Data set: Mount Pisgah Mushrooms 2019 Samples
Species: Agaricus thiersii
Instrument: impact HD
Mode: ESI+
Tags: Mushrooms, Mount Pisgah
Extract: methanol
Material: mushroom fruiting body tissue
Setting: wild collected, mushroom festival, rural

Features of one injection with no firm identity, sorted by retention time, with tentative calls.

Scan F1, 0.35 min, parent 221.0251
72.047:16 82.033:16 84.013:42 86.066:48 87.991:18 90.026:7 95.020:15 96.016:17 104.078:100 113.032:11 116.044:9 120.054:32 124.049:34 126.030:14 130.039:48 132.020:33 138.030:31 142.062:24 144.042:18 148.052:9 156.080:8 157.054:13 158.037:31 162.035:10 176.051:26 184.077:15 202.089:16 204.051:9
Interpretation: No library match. No confident formula. Fragments with one fitting formula: 130.039 C7H4N3+.

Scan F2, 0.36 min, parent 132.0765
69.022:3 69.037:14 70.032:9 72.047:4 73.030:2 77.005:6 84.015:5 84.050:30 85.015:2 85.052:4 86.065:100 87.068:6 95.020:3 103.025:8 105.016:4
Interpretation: Best ion formula, uncertain: C4H10N3O2+. This scan alone may not settle the call. Some main peaks are unassigned, so the spectrum may be mixed.

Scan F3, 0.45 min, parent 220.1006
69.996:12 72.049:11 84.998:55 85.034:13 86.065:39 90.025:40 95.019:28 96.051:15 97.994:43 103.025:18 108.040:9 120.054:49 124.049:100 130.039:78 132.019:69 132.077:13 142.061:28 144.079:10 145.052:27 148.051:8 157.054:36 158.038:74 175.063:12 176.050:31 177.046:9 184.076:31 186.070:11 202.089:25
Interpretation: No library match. No confident formula. Precursor loses H2O to 202.089.

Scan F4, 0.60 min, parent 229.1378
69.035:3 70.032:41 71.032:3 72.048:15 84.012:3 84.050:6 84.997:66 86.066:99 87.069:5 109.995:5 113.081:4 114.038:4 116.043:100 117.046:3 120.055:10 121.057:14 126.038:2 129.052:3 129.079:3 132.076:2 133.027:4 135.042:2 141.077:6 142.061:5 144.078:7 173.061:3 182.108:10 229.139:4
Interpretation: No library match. No confident formula.

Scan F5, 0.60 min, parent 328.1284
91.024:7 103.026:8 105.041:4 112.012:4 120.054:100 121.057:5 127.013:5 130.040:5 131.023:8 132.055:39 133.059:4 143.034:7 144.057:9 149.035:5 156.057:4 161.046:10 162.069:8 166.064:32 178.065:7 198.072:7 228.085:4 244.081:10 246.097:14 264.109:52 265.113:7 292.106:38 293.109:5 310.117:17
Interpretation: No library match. No confident formula. Precursor loses H2O to 310.117, 2 H2O to 292.106. Fragments with one fitting formula: 132.055 C7H6N3+, 130.040 C7H4N3+.

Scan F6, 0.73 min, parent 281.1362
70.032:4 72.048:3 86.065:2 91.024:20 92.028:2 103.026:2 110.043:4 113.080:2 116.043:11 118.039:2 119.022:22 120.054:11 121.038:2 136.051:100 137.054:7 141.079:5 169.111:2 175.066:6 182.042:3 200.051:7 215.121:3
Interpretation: Best ion formula, uncertain: C11H17N6O3+. Estimated probability 0.65.
Annotated peaks: m/z 136.051 C6H6N3O+

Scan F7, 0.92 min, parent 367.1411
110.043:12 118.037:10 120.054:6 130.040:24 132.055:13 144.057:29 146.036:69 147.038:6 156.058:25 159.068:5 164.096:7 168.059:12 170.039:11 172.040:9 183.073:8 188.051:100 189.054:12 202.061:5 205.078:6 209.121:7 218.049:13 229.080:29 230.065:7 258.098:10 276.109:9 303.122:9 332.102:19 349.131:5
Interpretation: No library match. No confident formula. Precursor loses H2O + NH3 to 332.102. Fragments with one fitting formula: 132.055 C7H6N3+, 130.040 C7H4N3+.

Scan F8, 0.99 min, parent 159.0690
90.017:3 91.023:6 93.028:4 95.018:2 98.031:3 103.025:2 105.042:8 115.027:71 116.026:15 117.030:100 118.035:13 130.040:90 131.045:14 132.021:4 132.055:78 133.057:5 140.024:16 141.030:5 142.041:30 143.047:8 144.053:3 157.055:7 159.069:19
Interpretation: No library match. No confident formula. Precursor loses NH3 to 142.041.

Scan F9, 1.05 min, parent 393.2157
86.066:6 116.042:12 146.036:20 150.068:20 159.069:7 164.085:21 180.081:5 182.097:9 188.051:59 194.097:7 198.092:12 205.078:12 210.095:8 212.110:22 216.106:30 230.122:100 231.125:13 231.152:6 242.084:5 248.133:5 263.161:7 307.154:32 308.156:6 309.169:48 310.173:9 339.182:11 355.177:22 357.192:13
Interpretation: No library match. No confident formula. Precursor loses 2 H2O to 357.192, 3 H2O to 339.182.

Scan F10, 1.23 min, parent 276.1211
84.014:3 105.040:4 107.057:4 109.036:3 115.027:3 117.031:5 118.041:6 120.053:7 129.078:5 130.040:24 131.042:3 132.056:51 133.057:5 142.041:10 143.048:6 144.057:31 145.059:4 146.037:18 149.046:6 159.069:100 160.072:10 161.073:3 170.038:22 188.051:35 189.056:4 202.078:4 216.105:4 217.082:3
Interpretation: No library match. No confident formula. Fragments with one fitting formula: 132.056 C7H6N3+, 130.040 C7H4N3+.

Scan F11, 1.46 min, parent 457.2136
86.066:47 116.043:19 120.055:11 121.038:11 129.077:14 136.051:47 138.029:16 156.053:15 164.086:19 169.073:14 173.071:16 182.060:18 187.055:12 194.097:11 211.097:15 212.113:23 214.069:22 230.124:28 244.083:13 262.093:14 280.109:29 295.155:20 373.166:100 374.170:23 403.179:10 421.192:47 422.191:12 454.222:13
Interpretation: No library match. No confident formula. Precursor loses 2 H2O to 421.192, 3 H2O to 403.179. Fragments with one fitting formula: 138.029 C5H4N3O2+, 120.055 C6H6N3+.

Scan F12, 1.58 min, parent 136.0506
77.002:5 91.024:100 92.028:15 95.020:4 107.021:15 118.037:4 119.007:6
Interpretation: Composition C6H6N3O+; not identified further. This scan alone may not settle the call. Some main peaks are unassigned, so the spectrum may be mixed.

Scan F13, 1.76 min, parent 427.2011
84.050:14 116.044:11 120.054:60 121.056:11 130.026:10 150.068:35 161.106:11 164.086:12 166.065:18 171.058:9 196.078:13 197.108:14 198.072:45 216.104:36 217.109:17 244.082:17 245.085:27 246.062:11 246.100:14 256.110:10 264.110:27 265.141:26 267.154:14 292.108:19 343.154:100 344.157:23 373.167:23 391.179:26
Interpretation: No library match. No confident formula. Precursor loses 2 H2O to 391.179, 3 H2O to 373.167.

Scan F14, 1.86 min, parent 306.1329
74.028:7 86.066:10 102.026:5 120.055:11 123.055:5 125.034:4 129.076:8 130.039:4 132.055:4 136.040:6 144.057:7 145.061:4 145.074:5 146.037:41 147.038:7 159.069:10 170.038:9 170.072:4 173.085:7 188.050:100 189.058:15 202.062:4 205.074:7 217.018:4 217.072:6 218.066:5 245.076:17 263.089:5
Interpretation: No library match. Tentative formulas, best first: C16H20NO5+ 0.15.

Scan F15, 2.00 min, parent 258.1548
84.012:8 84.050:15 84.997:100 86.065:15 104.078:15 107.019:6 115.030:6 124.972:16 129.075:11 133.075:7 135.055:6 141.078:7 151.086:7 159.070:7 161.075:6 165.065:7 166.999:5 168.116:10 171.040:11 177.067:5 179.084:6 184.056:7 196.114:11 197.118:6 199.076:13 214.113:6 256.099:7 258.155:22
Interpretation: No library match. No confident formula.

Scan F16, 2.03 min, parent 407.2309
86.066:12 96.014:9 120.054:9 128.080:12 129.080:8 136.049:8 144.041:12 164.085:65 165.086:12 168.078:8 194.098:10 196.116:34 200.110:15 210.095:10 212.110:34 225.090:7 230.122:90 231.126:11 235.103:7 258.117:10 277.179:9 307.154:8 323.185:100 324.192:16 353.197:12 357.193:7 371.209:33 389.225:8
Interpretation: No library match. No confident formula. Precursor loses 2 H2O to 371.209, 3 H2O to 353.197.

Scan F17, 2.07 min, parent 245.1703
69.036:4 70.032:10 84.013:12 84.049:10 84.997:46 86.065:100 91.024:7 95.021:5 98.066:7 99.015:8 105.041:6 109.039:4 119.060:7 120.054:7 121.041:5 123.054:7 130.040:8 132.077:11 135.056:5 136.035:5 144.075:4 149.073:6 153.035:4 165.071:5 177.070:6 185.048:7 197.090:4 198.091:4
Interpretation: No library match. No confident formula.

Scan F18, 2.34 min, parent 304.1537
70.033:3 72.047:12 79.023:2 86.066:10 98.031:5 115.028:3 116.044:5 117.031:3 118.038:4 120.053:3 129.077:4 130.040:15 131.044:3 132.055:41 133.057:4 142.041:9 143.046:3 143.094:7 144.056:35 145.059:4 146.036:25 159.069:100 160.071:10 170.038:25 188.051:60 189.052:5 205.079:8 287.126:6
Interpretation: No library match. No confident formula. Fragments with one fitting formula: 132.055 C7H6N3+, 130.040 C7H4N3+.

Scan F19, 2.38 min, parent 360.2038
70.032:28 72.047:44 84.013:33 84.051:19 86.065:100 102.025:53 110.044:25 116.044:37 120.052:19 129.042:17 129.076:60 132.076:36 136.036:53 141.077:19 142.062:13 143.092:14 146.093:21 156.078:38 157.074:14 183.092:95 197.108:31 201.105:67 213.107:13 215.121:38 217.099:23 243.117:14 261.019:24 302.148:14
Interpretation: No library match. No confident formula. Fragments with one fitting formula: 143.092 C5H11N4O+.
